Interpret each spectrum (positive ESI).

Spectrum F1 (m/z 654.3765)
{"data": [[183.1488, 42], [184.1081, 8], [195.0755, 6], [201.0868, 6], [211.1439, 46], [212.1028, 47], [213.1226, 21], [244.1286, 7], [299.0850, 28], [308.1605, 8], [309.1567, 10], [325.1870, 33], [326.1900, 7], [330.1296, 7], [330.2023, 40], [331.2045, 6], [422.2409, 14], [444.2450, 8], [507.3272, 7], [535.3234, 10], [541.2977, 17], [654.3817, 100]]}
No formula scored well. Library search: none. Eluted at 4.6 min.

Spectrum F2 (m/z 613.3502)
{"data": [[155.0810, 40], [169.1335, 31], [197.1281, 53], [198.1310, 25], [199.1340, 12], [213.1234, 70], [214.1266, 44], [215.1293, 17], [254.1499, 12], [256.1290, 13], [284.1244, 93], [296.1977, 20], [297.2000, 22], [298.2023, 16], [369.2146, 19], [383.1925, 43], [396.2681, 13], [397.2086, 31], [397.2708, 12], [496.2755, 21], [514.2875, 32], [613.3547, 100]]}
No formula scored well. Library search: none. Eluted at 4.7 min.

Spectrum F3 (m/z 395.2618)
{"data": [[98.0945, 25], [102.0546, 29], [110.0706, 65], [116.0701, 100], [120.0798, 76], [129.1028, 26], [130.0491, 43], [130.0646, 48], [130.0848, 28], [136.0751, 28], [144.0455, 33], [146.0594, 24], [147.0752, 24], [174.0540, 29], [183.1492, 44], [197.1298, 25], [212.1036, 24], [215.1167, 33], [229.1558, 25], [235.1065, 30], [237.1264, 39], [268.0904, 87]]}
By mass alone: 116.0701 C5H10NO2+, 102.0546 C4H8NO2+, 98.0945 C6H12N+. No formula scored well. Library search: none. Eluted at 4.7 min.

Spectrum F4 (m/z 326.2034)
{"data": [[98.0592, 7, "C5H8NO+"], [102.0535, 8, "C4H8NO2+"], [110.0706, 18, "C5H8N3+"], [112.0865, 8, "C5H10N3+"], [116.0696, 20, "C5H10NO2+"], [118.0853, 12, "C5H12NO2+"], [120.0800, 39], [128.0694, 6, "C6H10NO2+"], [128.1063, 100, "C7H14NO+"], [129.1033, 8, "C6H13N2O+"], [130.0853, 7, "C6H12NO2+"], [132.0107, 7], [154.0730, 16], [157.1329, 9, "C8H17N2O+"], [167.0817, 7, "C8H11N2O2+"], [183.1480, 8, "C10H19N2O+"], [185.1283, 11, "C9H17N2O2+"], [212.1022, 13, "C9H14N3O3+"], [213.1232, 10, "C10H17N2O3+"], [235.2166, 10, "C15H27N2+ (CHNO4 lost)"], [245.1285, 37, "C14H17N2O2+ (C2H11NO2 lost)"], [246.1324, 10]]}
Ion formula probably C16H28N3O4+. A better scan would help confirm this. Estimated probability 0.56. Eluted at 4.7 min.

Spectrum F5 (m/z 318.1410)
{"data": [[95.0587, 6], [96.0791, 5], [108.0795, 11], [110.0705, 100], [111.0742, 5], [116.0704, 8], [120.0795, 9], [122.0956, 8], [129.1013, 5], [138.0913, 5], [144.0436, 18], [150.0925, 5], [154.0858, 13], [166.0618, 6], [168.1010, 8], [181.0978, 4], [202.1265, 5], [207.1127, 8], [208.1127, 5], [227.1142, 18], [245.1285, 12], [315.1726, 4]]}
By mass alone: 116.0704 C5H10NO2+. Ranked ion formulas (unconfirmed): C16H20N3O4+ (90% of fragment height). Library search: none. Eluted at 4.7 min.

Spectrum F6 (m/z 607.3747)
{"data": [[116.0695, 7, "C5H10NO2+"], [169.1335, 26, "C9H17N2O+"], [184.0758, 10, "C12H10NO+"], [197.1284, 56, "C10H17N2O2+"], [198.1315, 6], [213.1232, 100, "C10H17N2O3+"], [214.1263, 11], [229.0971, 20], [296.1967, 58], [297.2001, 9], [312.1913, 4], [367.2702, 8], [395.2649, 36], [396.2682, 7], [607.3804, 13, "precursor"]]}
Tentatively CC(C)C(NC(=O)C1CCCN1)C(=O)NC(C(=O)NC(C(=O)N1CCCC1C(=O)N1CCCC1C(=O)O)C(C)C)C(C)C or a related isomer (C30H50N6O7, [M+H]+). Likely class: Polypeptides. Estimated probability 0.64. Eluted at 4.7 min.
Candidates for C30H50N6O7 [M+H]+, with the chance of each: CC(C)C(NC(=O)C1CCCN1)C(=O)NC(C(=O)NC(C(=O)N1CCCC1C(=O)N1CCCC1C(=O)O)C(C)C)C(C)C, p=0.64; CC(C)C(N)C(=O)N1CCCC1C(=O)NC(C(=O)NC(C(=O)N1CCCC1C(=O)N1CCCC1C(=O)O)C(C)C)C(C)C (in silico), p=0.04; something else, p=0.32

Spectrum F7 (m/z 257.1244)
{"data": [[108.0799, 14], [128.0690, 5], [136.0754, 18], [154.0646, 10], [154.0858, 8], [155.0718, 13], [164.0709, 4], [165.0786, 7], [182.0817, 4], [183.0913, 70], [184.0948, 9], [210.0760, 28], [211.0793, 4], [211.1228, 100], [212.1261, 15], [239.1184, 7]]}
Ranked ion formulas (unconfirmed): C15H17N2O2+ (87% of fragment height). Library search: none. Eluted at 4.8 min.

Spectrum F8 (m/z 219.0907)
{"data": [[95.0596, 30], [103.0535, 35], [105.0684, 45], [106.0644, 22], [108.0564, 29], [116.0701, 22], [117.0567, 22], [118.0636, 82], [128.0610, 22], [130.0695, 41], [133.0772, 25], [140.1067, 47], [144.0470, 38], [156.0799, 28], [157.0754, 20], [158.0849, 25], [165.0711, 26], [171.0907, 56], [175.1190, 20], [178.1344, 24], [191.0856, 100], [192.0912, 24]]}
By mass alone: 116.0701 C5H10NO2+. Ranked ion formulas (unconfirmed): C15H11N2+ (54% of fragment height). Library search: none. Eluted at 4.8 min.

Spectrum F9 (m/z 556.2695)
{"data": [[116.0698, 12, "C5H10NO2+"], [129.1012, 3, "C6H13N2O+"], [183.1496, 5, "C10H19N2O+"], [211.1433, 7], [212.1036, 7], [213.1231, 24], [214.1269, 3], [216.0974, 9], [217.1328, 3, "C13H17N2O+"], [229.1548, 11], [230.1116, 3], [230.1566, 3], [231.0980, 9], [235.1060, 4], [316.1651, 3], [325.1867, 4], [329.1819, 3], [362.1696, 5], [459.2200, 20], [460.2257, 7], [553.3350, 4], [556.2734, 100, "precursor"]]}
Ion C26H39N5NaO7+, likely [M+Na]+ of C26H39N5O7; structure open. A better scan would help confirm this. Estimated probability 0.72. Eluted at 4.8 min.

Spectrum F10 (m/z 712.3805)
{"data": [[116.0698, 17, "C5H10NO2+"], [183.1491, 41, "C10H19N2O+"], [187.0714, 12], [197.1283, 15, "C10H17N2O2+"], [199.1077, 14, "C9H15N2O3+"], [211.1439, 43, "C11H19N2O2+"], [213.1232, 58, "C10H17N2O3+"], [217.1181, 51], [298.1762, 36], [312.1916, 91], [313.1946, 14], [383.1926, 12], [397.2443, 44], [398.2472, 13], [427.2547, 100], [428.2580, 20], [496.3123, 62], [497.3155, 24], [597.3233, 41], [598.3266, 12], [708.4270, 18], [712.3853, 24, "precursor"]]}
Ion C32H54N7O11+, likely [M+H]+ of C32H53N7O11; structure open. Estimated probability 0.81. Eluted at 4.8 min.

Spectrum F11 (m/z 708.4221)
{"data": [[116.0696, 16, "C5H10NO2+"], [169.1335, 10, "C9H17N2O+"], [183.1491, 29, "C10H19N2O+"], [197.1284, 19, "C10H17N2O2+"], [199.1076, 20, "C9H15N2O3+"], [211.1439, 31, "C11H19N2O2+"], [213.1232, 88, "C10H17N2O3+"], [214.1265, 10], [217.1181, 37], [296.1968, 16], [298.1760, 54], [312.1918, 73], [369.2495, 12], [397.2442, 71], [398.2474, 14], [427.2549, 76], [428.2579, 10], [468.3174, 12], [496.3122, 100], [497.3157, 26], [597.3237, 31], [708.4272, 35, "precursor"]]}
[M+H]+ of C34H57N7O9; probably CC(C)C(NC(=O)C(NC(=O)C1CCCN1C(=O)C(N)C(C)O)C(C)C)C(=O)NC(C(=O)N1CCCC1C(=O)N1CCCC1C(=O)O)C(C)C or a near isomer. Likely class: Polypeptides. Estimated probability 0.71. Eluted at 4.8 min.
Candidates for C34H57N7O9 [M+H]+, with the chance of each: CC(C)C(NC(=O)C(NC(=O)C1CCCN1C(=O)C(N)C(C)O)C(C)C)C(=O)NC(C(=O)N1CCCC1C(=O)N1CCCC1C(=O)O)C(C)C, p=0.71; something else, p=0.29

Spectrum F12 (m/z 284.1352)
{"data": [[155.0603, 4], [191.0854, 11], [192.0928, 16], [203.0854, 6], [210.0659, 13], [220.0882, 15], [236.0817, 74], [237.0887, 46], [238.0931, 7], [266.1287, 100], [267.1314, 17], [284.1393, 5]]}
Probably not a sample metabolite as such: calcium adduct ion, CaC13H26NOS+. Estimated probability 0.68. Eluted at 4.8 min.

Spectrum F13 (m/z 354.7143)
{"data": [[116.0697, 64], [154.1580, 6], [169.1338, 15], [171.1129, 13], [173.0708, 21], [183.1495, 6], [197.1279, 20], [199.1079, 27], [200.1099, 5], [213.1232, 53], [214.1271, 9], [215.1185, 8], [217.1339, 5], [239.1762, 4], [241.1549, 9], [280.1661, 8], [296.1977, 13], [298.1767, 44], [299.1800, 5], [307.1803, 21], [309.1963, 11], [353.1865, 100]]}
By mass alone: 154.1580 C10H20N+, 116.0697 C5H10NO2+. No formula scored well. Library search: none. Eluted at 4.9 min.

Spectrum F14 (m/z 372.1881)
{"data": [[100.0736, 7, "C5H10NO+"], [103.0540, 7, "C8H7+"], [110.0715, 6, "C5H8N3+"], [112.0749, 6, "C6H10NO+"], [116.0697, 59, "C5H10NO2+"], [120.0805, 7], [128.0694, 62, "C6H10NO2+"], [130.0642, 6, "C9H8N+"], [132.0799, 100, "C9H10N+"], [133.0823, 9], [169.1341, 6, "C9H17N2O+"], [170.0972, 7, "C12H12N+"], [201.1377, 32, "C13H17N2+"], [202.1412, 6], [211.1081, 13], [215.1185, 5, "C13H15N2O+"], [228.1012, 8, "C14H14NO2+"], [229.1352, 22], [230.1168, 5, "C14H16NO2+"], [257.1280, 11, "C15H17N2O2+"], [259.0663, 11], [275.1413, 13]]}
Ion formula probably C20H26N3O4+. Estimated probability 0.65. Eluted at 4.9 min.

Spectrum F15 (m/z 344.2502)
{"data": [[110.0706, 5, "C5H8N3+"], [116.0691, 7, "C5H10NO2+"], [129.1016, 35, "C6H13N2O+"], [130.0643, 4, "C9H8N+"], [130.0858, 100, "C6H12NO2+"], [131.0899, 6], [140.1424, 20, "C9H18N+"], [144.0442, 5, "C9H6NO+"], [147.1122, 98, "C6H15N2O2+"], [148.1141, 5], [170.1539, 56, "C10H20NO+"], [183.1484, 5, "C10H19N2O+"], [193.1328, 8], [197.1657, 5, "C11H21N2O+"], [198.0913, 4], [198.1486, 19, "C11H20NO2+"], [215.1174, 7], [229.1543, 12, "C11H21N2O3+"], [231.1696, 8, "C11H23N2O3+"], [260.1971, 7], [344.2542, 15, "precursor"]]}
Ion C17H34N3O4+, likely [M+H]+ of C17H33N3O4; structure open. Estimated probability 0.76. Eluted at 5.0 min.

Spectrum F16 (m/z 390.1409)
{"data": [[116.0699, 11, "C5H10NO2+"], [128.0692, 4, "C6H10NO2+"], [146.0962, 5, "C10H12N+"], [160.0395, 7, "C9H6NO2+"], [185.1074, 9, "C12H13N2+"], [199.0868, 9, "C12H11N2O+"], [209.1065, 25, "C14H13N2+"], [212.0704, 4, "C13H10NO2+"], [213.1019, 17, "C13H13N2O+"], [227.0821, 7], [237.1017, 24, "C15H13N2O+"], [238.1073, 5], [255.0765, 20], [344.1405, 4, "C21H18N3O2+ (CH2O2 lost)"], [372.1339, 100, "C22H18N3O3+ (H2O lost)"], [373.1371, 22], [390.1454, 23, "precursor"]]}
Ion formula probably C22H20N3O4+. Estimated probability 0.51. Eluted at 5.0 min.

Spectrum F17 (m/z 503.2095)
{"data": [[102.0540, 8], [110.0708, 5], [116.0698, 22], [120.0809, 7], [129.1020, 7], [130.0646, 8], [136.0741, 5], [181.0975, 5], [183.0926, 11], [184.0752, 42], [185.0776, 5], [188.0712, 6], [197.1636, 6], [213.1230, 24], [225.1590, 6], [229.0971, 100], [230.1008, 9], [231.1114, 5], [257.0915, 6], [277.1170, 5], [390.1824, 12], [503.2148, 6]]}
By mass alone: 116.0698 C5H10NO2+, 102.0540 C4H8NO2+. No formula scored well. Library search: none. Eluted at 5.0 min.

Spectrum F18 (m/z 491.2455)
{"data": [[102.0536, 11, "C4H8NO2+"], [110.0695, 8, "C5H8N3+"], [116.0700, 39, "C5H10NO2+"], [120.0801, 29], [166.0861, 5, "C9H12NO2+"], [183.1472, 9, "C10H19N2O+"], [199.1081, 16, "C9H15N2O3+"], [211.1448, 9], [213.1230, 100, "C10H17N2O3+"], [214.1255, 12], [217.0973, 6], [217.1342, 9, "C13H17N2O+"], [227.1030, 25], [229.1186, 19], [245.1274, 10, "C14H17N2O2+"], [247.1291, 5], [251.1211, 12, "C9H19N2O6+"], [266.1137, 6], [344.1825, 30], [351.1709, 11, "C21H23N2O3+"], [374.1714, 5], [491.2481, 24, "precursor"]]}
Ion C24H35N4O7+, likely [M+H]+ of C24H34N4O7; structure open. Estimated probability 0.81. Eluted at 5.0 min.

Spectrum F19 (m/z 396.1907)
{"data": [[98.0225, 18, "C4H4NO2+"], [104.0514, 28, "C4H10NS+"], [110.0706, 22, "C5H8N3+"], [116.0697, 100, "C5H10NO2+"], [120.0437, 62, "C7H6NO+"], [120.0799, 93], [129.1030, 19, "C6H13N2O+"], [130.0497, 40, "C5H8NO3+"], [130.0632, 28, "C9H8N+"], [130.0851, 40, "C6H12NO2+"], [134.0701, 88, "C7H8N3+"], [144.0440, 74, "C9H6NO+"], [147.1127, 22, "C6H15N2O2+"], [167.0811, 22, "C8H11N2O2+"], [176.0703, 30, "C10H10NO2+"], [209.1296, 20], [224.0278, 24], [226.1550, 25], [235.1066, 21, "C12H15N2O3+"], [247.1546, 55], [292.1564, 42, "C13H26NO4S+"], [336.1349, 18, "C16H22N3O3S+ (C3H8O lost)"]]}
Ion formula probably C19H30N3O4S+. A better scan would help confirm this. Estimated probability 0.71. Eluted at 5.0 min.

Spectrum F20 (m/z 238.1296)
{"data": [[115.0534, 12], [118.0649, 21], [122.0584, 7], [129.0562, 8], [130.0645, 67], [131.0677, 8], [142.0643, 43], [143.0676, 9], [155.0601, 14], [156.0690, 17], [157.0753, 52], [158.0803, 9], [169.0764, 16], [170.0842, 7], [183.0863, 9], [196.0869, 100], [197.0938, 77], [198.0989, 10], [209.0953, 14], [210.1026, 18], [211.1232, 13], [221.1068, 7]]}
Ranked ion formulas (unconfirmed): C15H16N3+ (81% of fragment height). The first would be C15H15N3 as [M+H]+. Under C15H16N3+: assigned ions: 221.1068 C15H13N2+, 211.1232 C14H15N2+, 210.1026 C13H12N3+, 196.0869 C12H10N3+, 169.0764 C11H9N2+, 157.0753 C10H9N2+, 155.0601 C10H7N2+, 142.0643 C10H8N+, 130.0645 C9H8N+, 118.0649 C8H8N+, 115.0534 C9H7+. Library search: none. Eluted at 5.1 min.

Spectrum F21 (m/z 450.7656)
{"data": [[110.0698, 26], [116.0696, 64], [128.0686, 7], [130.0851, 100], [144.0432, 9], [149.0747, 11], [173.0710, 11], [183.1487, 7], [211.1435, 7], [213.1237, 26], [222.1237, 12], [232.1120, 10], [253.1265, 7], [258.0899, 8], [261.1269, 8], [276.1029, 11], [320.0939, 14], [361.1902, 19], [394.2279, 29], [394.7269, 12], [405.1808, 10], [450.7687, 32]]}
By mass alone: 116.0696 C5H10NO2+. No formula scored well. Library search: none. Eluted at 5.1 min.

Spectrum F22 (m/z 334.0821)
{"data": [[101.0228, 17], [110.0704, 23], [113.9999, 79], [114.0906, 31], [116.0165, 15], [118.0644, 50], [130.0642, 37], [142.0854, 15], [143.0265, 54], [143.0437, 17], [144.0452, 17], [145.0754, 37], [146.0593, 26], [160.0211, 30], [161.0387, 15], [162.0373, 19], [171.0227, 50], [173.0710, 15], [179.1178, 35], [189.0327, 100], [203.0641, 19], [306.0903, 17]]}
Mass differences fit CO to 306.0903. Ranked ion formulas (unconfirmed): C15H16N3O4S+ (100% of fragment height). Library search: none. Eluted at 5.1 min.

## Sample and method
Species: Photorhabdus or Xenorhabdus
Acquired on: impact
Preparation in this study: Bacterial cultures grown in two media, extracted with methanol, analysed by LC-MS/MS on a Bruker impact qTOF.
Method: Bruker impact qTOF LC-MS/MS
Material: bacterial culture extract
Extract: methanol
Title: PhotoXeno Thai screen
